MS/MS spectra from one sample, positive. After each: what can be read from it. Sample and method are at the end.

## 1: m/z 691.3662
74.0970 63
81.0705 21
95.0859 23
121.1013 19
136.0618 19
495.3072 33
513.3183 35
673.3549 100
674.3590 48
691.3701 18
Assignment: Best ion formula, uncertain: C35H56NaO12+. Confidence 0.54. It comes off at 445 s.
Assigned peaks: m/z 81.0705 C6H9+ | m/z 95.0859 C7H11+ | m/z 495.3072 C29H44NaO5+ | m/z 513.3183 C29H46NaO6+ | m/z 673.3549 C35H54NaO11+ loss of H2O | m/z 691.3701 C35H56NaO12+ (precursor)

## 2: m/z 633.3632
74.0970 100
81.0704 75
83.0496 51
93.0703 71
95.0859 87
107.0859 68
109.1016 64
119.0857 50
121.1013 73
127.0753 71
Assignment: By mass alone: 127.0753 C7H11O2+, 119.0857 C9H11+, 109.1016 C8H13+, 107.0859 C8H11+, 95.0859 C7H11+, 93.0703 C7H9+, 83.0496 C5H7O+, 81.0704 C6H9+. It comes off at 447 s.

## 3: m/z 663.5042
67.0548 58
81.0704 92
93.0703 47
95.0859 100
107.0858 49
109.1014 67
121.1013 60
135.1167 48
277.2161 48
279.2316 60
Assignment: By mass alone: 109.1014 C8H13+, 107.0858 C8H11+, 95.0859 C7H11+, 93.0703 C7H9+, 81.0704 C6H9+. It comes off at 453 s.

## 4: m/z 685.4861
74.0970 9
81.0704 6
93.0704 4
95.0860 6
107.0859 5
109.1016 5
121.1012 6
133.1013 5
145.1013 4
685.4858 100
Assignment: By mass alone: 109.1016 C8H13+, 107.0859 C8H11+, 95.0860 C7H11+, 93.0704 C7H9+, 81.0704 C6H9+. It comes off at 457 s.

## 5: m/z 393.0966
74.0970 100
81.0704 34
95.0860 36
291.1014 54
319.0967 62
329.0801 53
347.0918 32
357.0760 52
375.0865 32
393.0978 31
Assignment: Likely formula C22H16O7 ([M+H]+, ion C22H17O7+). It comes off at 448 s.

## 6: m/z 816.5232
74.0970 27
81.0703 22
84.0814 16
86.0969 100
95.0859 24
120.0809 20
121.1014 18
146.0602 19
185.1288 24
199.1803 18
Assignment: By mass alone: 120.0809 C8H10N+, 95.0859 C7H11+, 86.0969 C5H12N+, 81.0703 C6H9+. It comes off at 450 s.

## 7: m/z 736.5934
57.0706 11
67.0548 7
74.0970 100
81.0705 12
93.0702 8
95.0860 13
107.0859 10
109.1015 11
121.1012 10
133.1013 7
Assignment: By mass alone: 109.1015 C8H13+, 107.0859 C8H11+, 95.0860 C7H11+, 93.0702 C7H9+. It comes off at 450 s.

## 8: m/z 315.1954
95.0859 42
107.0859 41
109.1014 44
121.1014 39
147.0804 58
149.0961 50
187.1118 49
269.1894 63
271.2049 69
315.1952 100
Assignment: Likely formula C20H26O3 ([M+H]+, ion C20H27O3+). Likely class: Prenol lipids. Confidence 0.71. It comes off at 444 s.
Assigned peaks: m/z 95.0859 C7H11+ | m/z 107.0859 C8H11+ | m/z 109.1014 C8H13+ | m/z 147.0804 C10H11O+ | m/z 149.0961 C10H13O+ | m/z 187.1118 C13H15O+ | m/z 269.1894 C19H25O+ loss of CH2O2 | m/z 271.2049 C19H27O+ loss of CO2 | m/z 315.1952 C20H27O3+ (precursor)

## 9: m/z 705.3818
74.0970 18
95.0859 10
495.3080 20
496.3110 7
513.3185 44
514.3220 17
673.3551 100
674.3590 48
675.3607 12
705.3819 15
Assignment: Likely formula C36H58O12 ([M+Na]+, ion C36H58NaO12+). Confidence 0.79. It comes off at 457 s.
Assigned peaks: m/z 95.0859 C7H11+ | m/z 495.3080 C29H44NaO5+ | m/z 513.3185 C29H46NaO6+ | m/z 673.3551 C35H54NaO11+ loss of CH4O | m/z 705.3819 C36H58NaO12+ (precursor)

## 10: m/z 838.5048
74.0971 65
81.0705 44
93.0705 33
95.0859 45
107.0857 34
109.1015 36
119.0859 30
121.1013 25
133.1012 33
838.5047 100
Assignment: By mass alone: 119.0859 C9H11+, 109.1015 C8H13+, 107.0857 C8H11+, 95.0859 C7H11+. It comes off at 451 s.

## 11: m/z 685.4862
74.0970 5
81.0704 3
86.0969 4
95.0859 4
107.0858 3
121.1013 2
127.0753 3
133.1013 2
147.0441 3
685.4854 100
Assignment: By mass alone: 127.0753 C7H11O2+, 107.0858 C8H11+, 95.0859 C7H11+, 86.0969 C5H12N+, 81.0704 C6H9+. It comes off at 448 s.

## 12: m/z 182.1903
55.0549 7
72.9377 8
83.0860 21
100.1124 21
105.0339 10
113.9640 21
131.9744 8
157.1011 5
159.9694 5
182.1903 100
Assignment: Composition C12H24N+; not identified further. It comes off at 449 s.

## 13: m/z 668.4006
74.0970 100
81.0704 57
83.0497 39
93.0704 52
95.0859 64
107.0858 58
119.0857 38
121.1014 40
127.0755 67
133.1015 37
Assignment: Best ion formula, uncertain: C35H58NO11+. Confidence 0.81. It comes off at 445 s.
Assigned peaks: m/z 81.0704 C6H9+ | m/z 83.0497 C5H7O+ | m/z 93.0704 C7H9+ | m/z 95.0859 C7H11+ | m/z 107.0858 C8H11+ | m/z 119.0857 C9H11+ | m/z 127.0755 C7H11O2+

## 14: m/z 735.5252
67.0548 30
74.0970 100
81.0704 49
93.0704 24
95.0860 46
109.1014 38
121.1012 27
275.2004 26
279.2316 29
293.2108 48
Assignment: By mass alone: 109.1014 C8H13+, 95.0860 C7H11+, 93.0704 C7H9+, 81.0704 C6H9+. It comes off at 454 s.

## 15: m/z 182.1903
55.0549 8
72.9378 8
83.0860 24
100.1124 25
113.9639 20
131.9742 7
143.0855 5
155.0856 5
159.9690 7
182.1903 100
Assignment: Composition C12H24N+; not identified further. It comes off at 455 s.

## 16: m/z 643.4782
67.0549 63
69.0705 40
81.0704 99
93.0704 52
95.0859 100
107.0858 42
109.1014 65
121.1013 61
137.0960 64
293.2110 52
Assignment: By mass alone: 137.0960 C9H13O+, 109.1014 C8H13+, 107.0858 C8H11+, 95.0859 C7H11+, 93.0704 C7H9+, 81.0704 C6H9+. It comes off at 451 s.

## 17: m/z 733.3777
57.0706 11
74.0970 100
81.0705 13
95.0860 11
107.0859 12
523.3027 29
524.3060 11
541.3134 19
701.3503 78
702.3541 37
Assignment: By mass alone: 107.0859 C8H11+, 95.0860 C7H11+. It comes off at 445 s.

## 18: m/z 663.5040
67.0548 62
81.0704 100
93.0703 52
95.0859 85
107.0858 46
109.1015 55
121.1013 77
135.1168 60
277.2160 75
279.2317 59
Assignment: By mass alone: 109.1015 C8H13+, 107.0858 C8H11+, 95.0859 C7H11+, 93.0703 C7H9+, 81.0704 C6H9+. It comes off at 448 s.

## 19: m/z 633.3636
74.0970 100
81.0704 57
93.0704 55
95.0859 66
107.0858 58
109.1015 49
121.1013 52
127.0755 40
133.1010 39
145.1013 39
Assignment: By mass alone: 127.0755 C7H11O2+, 109.1015 C8H13+, 107.0858 C8H11+, 95.0859 C7H11+, 93.0704 C7H9+, 81.0704 C6H9+. It comes off at 454 s.

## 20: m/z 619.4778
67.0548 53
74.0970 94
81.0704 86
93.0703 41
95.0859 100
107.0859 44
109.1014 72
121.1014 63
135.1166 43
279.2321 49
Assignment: By mass alone: 109.1014 C8H13+, 107.0859 C8H11+, 95.0859 C7H11+, 93.0703 C7H9+, 81.0704 C6H9+. It comes off at 453 s.

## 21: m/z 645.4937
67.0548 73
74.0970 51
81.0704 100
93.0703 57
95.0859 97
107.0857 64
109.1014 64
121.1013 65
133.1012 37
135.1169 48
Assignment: By mass alone: 109.1014 C8H13+, 107.0857 C8H11+, 95.0859 C7H11+, 93.0703 C7H9+, 81.0704 C6H9+. It comes off at 446 s.

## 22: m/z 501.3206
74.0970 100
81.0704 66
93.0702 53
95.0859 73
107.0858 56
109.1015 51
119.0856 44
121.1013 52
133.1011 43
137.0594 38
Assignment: Composition C30H45O6+; not identified further. Confidence 0.99. It comes off at 454 s.
Assigned peaks: m/z 81.0704 C6H9+ | m/z 93.0702 C7H9+ | m/z 95.0859 C7H11+ | m/z 107.0858 C8H11+ | m/z 109.1015 C8H13+ | m/z 119.0856 C9H11+ | m/z 137.0594 C8H9O2+

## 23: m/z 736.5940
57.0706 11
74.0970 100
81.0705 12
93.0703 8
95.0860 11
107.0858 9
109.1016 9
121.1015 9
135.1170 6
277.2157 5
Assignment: By mass alone: 109.1016 C8H13+, 107.0858 C8H11+, 95.0860 C7H11+, 93.0703 C7H9+. It comes off at 444 s.

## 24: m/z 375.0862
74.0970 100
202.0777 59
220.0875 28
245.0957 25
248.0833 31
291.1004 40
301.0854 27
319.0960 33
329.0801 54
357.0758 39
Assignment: Likely formula C22H14O6 ([M+H]+, ion C22H15O6+). Confidence 0.97. It comes off at 448 s.
Assigned peaks: m/z 202.0777 C16H10+• | m/z 220.0875 C16H12O+• | m/z 245.0957 C18H13O+ | m/z 248.0833 C17H12O2+• | m/z 301.0854 C20H13O3+ loss of C2H2O3 | m/z 319.0960 C20H15O4+ loss of C2O2 | m/z 357.0758 C22H13O5+ loss of H2O

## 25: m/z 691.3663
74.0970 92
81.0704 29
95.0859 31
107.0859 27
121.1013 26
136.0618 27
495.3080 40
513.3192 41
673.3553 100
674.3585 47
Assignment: Best ion formula, uncertain: C35H56NaO12+. Confidence 0.54. It comes off at 451 s.
Assigned peaks: m/z 81.0704 C6H9+ | m/z 95.0859 C7H11+ | m/z 107.0859 C8H11+ | m/z 495.3080 C29H44NaO5+ | m/z 513.3192 C29H46NaO6+ | m/z 673.3553 C35H54NaO11+ loss of H2O

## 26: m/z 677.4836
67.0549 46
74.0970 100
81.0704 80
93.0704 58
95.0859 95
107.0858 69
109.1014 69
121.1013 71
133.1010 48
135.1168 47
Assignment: By mass alone: 109.1014 C8H13+, 107.0858 C8H11+, 95.0859 C7H11+, 93.0704 C7H9+. It comes off at 449 s.

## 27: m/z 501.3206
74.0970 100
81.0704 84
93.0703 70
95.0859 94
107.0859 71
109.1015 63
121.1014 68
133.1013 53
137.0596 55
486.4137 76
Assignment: Composition C30H45O6+; not identified further. Confidence 0.99. It comes off at 447 s.
Assigned peaks: m/z 81.0704 C6H9+ | m/z 93.0703 C7H9+ | m/z 95.0859 C7H11+ | m/z 107.0859 C8H11+ | m/z 109.1015 C8H13+ | m/z 137.0596 C8H9O2+

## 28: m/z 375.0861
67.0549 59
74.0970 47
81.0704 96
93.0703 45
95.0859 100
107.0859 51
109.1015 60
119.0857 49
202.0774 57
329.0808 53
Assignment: Best ion formula, uncertain: C22H15O6+. It comes off at 454 s.

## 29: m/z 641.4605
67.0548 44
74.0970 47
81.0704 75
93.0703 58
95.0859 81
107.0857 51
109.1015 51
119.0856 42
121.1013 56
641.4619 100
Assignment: By mass alone: 119.0856 C9H11+, 109.1015 C8H13+, 107.0857 C8H11+, 95.0859 C7H11+, 93.0703 C7H9+. It comes off at 445 s.

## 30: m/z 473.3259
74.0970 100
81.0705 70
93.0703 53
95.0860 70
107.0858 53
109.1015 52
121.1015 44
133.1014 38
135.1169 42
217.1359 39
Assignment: Composition C29H45O5+; not identified further. Likely class: Prenol lipids. Confidence 1.00. It comes off at 449 s.
Assigned peaks: m/z 81.0705 C6H9+ | m/z 93.0703 C7H9+ | m/z 95.0860 C7H11+ | m/z 107.0858 C8H11+ | m/z 109.1015 C8H13+

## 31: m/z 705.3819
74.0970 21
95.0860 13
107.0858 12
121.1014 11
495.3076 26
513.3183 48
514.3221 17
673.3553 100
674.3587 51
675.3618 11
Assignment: Likely formula C36H58O12 ([M+Na]+, ion C36H58NaO12+). Confidence 0.79. It comes off at 447 s.
Assigned peaks: m/z 95.0860 C7H11+ | m/z 107.0858 C8H11+ | m/z 495.3076 C29H44NaO5+ | m/z 513.3183 C29H46NaO6+ | m/z 673.3553 C35H54NaO11+ loss of CH4O

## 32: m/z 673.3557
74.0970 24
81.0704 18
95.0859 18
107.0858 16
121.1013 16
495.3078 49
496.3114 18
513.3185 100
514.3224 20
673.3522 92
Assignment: By mass alone: 107.0858 C8H11+, 95.0859 C7H11+, 81.0704 C6H9+. It comes off at 452 s.

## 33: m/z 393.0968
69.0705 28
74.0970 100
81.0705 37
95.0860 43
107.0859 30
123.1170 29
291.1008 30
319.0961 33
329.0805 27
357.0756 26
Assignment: Mass differences fit 2 H2O to 357.0756, CH2O2 + H2O to 329.0805, C2H2O3 to 319.0961. By mass alone: 107.0859 C8H11+, 95.0860 C7H11+. It comes off at 454 s.

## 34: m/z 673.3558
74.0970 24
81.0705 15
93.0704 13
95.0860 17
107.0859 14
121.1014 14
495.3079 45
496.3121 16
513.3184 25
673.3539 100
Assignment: Likely formula C35H54O11 ([M+Na]+, ion C35H54NaO11+). This ion alone may not settle the call. Confidence 0.75. It comes off at 446 s.
Assigned peaks: m/z 81.0705 C6H9+ | m/z 93.0704 C7H9+ | m/z 95.0860 C7H11+ | m/z 107.0859 C8H11+ | m/z 495.3079 C29H44NaO5+ | m/z 513.3184 C29H46NaO6+ | m/z 673.3539 C35H54NaO11+ (precursor)

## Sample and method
Source given for the study: environmental samples
Mass spectrometer: Q Exactive HF
Preparation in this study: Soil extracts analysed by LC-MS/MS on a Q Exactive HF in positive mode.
Setting: forest
Material: forest soil
Method: positive mode LC-MS/MS, Q Exactive HF
Study: Tuebingen Forest Soil Meta-Metabolome
Repository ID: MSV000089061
